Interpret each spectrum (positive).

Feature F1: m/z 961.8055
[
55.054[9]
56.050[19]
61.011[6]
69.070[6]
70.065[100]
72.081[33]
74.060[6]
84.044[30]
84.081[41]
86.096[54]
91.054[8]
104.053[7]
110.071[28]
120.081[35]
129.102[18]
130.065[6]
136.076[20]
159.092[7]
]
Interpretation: Low-mass fragments fit 86.096 C5H12N+, 84.081 C5H10N+, 84.044 C4H6NO+, 72.081 C4H10N+, 70.065 C4H8N+. tR 5.5 min.

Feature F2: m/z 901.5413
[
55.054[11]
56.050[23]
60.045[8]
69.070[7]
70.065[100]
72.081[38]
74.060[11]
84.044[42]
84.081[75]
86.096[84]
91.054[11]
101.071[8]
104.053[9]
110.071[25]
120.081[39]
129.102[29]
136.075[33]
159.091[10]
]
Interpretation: Low-mass fragments fit 86.096 C5H12N+, 84.081 C5H10N+, 84.044 C4H6NO+, 72.081 C4H10N+, 70.065 C4H8N+. tR 5.6 min.

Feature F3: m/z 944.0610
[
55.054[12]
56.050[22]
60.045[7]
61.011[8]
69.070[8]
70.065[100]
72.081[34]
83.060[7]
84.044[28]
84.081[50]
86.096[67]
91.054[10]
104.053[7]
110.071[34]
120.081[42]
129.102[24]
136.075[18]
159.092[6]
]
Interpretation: Low-mass fragments fit 110.071 C5H8N3+, 86.096 C5H12N+, 84.081 C5H10N+, 72.081 C4H10N+, 70.065 C4H8N+. tR 5.6 min.

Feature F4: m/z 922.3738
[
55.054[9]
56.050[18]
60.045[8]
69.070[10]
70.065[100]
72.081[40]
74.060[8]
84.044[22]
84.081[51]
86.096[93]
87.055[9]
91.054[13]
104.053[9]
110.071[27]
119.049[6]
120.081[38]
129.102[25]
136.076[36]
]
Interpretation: Low-mass fragments fit 110.071 C5H8N3+, 86.096 C5H12N+, 84.081 C5H10N+, 72.081 C4H10N+, 70.065 C4H8N+. tR 5.6 min.

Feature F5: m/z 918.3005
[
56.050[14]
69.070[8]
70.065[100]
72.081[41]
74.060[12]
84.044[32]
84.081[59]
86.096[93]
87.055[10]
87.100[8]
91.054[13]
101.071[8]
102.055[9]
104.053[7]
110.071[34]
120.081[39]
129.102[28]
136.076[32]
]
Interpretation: Low-mass fragments fit 110.071 C5H8N3+, 86.096 C5H12N+, 84.081 C5H10N+, 72.081 C4H10N+, 70.065 C4H8N+. tR 5.6 min.

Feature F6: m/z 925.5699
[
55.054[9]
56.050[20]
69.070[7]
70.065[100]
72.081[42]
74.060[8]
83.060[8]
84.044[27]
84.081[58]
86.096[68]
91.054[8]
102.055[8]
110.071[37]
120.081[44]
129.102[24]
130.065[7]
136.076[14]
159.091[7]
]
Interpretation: Low-mass fragments fit 110.071 C5H8N3+, 86.096 C5H12N+, 84.081 C5H10N+, 72.081 C4H10N+, 70.065 C4H8N+. tR 5.6 min.

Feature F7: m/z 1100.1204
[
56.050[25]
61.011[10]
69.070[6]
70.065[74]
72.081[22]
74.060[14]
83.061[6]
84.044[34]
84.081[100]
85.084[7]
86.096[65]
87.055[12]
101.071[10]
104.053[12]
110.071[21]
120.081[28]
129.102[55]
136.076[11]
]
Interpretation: Low-mass fragments fit 86.096 C5H12N+, 84.081 C5H10N+, 84.044 C4H6NO+, 70.065 C4H8N+, 56.050 C3H6N+. tR 5.6 min.

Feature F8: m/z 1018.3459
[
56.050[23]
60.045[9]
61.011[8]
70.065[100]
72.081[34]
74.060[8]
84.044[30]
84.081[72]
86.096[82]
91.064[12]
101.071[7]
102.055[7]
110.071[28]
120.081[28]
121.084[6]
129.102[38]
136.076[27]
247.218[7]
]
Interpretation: Low-mass fragments fit 86.096 C5H12N+, 84.081 C5H10N+, 84.044 C4H6NO+, 72.081 C4H10N+, 70.065 C4H8N+. tR 5.6 min.

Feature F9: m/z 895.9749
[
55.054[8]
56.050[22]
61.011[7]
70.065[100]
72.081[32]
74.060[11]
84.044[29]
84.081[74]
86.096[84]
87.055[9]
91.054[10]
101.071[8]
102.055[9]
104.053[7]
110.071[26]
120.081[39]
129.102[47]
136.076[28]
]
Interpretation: Low-mass fragments fit 86.096 C5H12N+, 84.081 C5H10N+, 84.044 C4H6NO+, 72.081 C4H10N+, 70.065 C4H8N+. tR 5.6 min.

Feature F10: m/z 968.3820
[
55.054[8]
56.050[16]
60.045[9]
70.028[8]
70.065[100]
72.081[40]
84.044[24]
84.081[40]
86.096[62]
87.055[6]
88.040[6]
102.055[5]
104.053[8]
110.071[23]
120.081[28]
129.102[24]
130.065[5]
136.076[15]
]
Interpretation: Low-mass fragments fit 86.096 C5H12N+, 84.081 C5H10N+, 84.044 C4H6NO+, 72.081 C4H10N+, 70.065 C4H8N+. tR 5.6 min.

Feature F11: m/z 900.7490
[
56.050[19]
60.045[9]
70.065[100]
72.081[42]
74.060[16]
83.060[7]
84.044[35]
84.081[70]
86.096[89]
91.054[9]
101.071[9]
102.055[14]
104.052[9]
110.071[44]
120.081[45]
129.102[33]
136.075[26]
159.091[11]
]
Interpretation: Low-mass fragments fit 86.096 C5H12N+, 84.081 C5H10N+, 84.044 C4H6NO+, 72.081 C4H10N+, 70.065 C4H8N+. tR 5.6 min.

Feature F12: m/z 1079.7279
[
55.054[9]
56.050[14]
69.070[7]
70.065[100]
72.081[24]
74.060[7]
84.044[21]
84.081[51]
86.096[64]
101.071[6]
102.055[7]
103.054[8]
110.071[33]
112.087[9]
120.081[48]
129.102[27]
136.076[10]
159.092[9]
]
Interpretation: Low-mass fragments fit 110.071 C5H8N3+, 86.096 C5H12N+, 84.081 C5H10N+, 72.081 C4H10N+, 70.065 C4H8N+. tR 5.7 min.

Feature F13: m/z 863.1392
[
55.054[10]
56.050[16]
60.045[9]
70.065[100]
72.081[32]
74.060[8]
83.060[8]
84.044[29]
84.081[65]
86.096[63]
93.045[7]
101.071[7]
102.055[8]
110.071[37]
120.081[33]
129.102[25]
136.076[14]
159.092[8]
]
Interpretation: Low-mass fragments fit 110.071 C5H8N3+, 86.096 C5H12N+, 84.081 C5H10N+, 72.081 C4H10N+, 70.065 C4H8N+. tR 5.7 min.

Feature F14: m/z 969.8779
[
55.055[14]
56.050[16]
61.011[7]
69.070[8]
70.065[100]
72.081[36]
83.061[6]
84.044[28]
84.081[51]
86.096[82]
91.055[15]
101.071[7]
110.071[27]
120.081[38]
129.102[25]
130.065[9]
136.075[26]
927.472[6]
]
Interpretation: Low-mass fragments fit 86.096 C5H12N+, 84.081 C5H10N+, 84.044 C4H6NO+, 72.081 C4H10N+, 70.065 C4H8N+. tR 5.7 min.

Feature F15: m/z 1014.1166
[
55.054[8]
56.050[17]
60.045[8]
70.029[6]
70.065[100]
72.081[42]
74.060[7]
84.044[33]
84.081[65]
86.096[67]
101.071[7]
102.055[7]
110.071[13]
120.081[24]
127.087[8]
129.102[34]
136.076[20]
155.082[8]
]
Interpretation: Low-mass fragments fit 86.096 C5H12N+, 84.081 C5H10N+, 84.044 C4H6NO+, 72.081 C4H10N+, 70.065 C4H8N+. tR 5.7 min.

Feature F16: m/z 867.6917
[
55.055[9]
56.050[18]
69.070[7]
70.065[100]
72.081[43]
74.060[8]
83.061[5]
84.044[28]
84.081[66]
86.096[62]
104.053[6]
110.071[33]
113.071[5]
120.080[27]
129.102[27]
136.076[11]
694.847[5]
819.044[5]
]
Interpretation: Low-mass fragments fit 110.071 C5H8N3+, 86.096 C5H12N+, 84.081 C5H10N+, 72.081 C4H10N+, 70.065 C4H8N+. tR 5.7 min.

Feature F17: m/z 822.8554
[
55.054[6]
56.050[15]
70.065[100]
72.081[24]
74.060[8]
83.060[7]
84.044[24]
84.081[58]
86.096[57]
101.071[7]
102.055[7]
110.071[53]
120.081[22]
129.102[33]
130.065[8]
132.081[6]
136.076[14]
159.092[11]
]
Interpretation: Low-mass fragments fit 110.071 C5H8N3+, 86.096 C5H12N+, 84.081 C5H10N+, 84.044 C4H6NO+, 70.065 C4H8N+. tR 5.7 min.

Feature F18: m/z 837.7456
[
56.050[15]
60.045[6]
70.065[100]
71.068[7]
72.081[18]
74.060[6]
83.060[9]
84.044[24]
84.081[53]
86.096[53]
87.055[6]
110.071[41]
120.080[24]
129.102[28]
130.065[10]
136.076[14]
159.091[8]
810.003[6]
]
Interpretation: Low-mass fragments fit 110.071 C5H8N3+, 86.096 C5H12N+, 84.081 C5H10N+, 84.044 C4H6NO+, 70.065 C4H8N+. tR 5.7 min.

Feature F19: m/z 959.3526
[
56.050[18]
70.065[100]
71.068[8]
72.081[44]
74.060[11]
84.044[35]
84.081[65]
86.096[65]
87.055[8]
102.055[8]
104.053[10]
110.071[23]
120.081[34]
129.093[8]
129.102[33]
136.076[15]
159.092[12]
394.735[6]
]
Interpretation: Low-mass fragments fit 86.096 C5H12N+, 84.081 C5H10N+, 84.044 C4H6NO+, 72.081 C4H10N+, 70.065 C4H8N+. tR 5.8 min.

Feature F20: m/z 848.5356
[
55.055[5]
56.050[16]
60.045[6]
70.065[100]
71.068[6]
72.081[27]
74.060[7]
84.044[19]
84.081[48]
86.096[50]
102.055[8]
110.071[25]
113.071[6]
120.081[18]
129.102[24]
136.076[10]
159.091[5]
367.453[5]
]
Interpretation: Low-mass fragments fit 110.071 C5H8N3+, 86.096 C5H12N+, 84.081 C5H10N+, 72.081 C4H10N+, 70.065 C4H8N+. tR 5.8 min.

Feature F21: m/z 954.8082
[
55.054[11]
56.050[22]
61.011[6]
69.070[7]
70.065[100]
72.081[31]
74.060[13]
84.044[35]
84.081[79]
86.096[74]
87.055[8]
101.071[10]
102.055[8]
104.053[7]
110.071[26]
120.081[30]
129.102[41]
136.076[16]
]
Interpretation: Low-mass fragments fit 86.096 C5H12N+, 84.081 C5H10N+, 84.044 C4H6NO+, 72.081 C4H10N+, 70.065 C4H8N+. tR 5.8 min.

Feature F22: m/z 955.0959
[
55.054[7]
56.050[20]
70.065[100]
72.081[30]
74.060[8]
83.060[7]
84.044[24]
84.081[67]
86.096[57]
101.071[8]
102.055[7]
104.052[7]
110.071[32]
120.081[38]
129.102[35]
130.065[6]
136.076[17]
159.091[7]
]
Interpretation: Low-mass fragments fit 110.071 C5H8N3+, 86.096 C5H12N+, 84.081 C5H10N+, 72.081 C4H10N+, 70.065 C4H8N+. tR 5.8 min.

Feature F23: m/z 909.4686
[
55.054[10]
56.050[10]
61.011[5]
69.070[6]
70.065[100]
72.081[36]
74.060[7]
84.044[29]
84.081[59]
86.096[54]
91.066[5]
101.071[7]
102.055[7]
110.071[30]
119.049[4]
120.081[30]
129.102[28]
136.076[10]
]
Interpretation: Low-mass fragments fit 110.071 C5H8N3+, 86.096 C5H12N+, 84.081 C5H10N+, 72.081 C4H10N+, 70.065 C4H8N+. tR 5.8 min.

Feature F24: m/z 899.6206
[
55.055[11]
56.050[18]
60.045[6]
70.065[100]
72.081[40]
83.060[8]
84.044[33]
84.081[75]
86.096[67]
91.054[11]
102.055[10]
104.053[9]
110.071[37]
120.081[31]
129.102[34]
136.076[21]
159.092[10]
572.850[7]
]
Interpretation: Low-mass fragments fit 110.071 C5H8N3+, 86.096 C5H12N+, 84.081 C5H10N+, 72.081 C4H10N+, 70.065 C4H8N+. tR 5.9 min.

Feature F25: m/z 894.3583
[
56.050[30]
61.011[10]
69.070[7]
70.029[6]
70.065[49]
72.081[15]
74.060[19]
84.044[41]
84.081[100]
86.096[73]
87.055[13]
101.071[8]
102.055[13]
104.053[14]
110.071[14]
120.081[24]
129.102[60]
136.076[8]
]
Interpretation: Low-mass fragments fit 86.096 C5H12N+, 84.081 C5H10N+, 84.044 C4H6NO+, 70.065 C4H8N+, 56.050 C3H6N+. tR 5.9 min.

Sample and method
Species: Mus musculus
Instrument: Q Exactive
Study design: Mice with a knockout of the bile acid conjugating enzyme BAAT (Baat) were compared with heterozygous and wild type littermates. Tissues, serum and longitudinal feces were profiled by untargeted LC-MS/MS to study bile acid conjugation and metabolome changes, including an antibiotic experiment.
Sample metadata: extract: 70% methanol; material: liver
Data set: BAAT knockout mouse metabolome
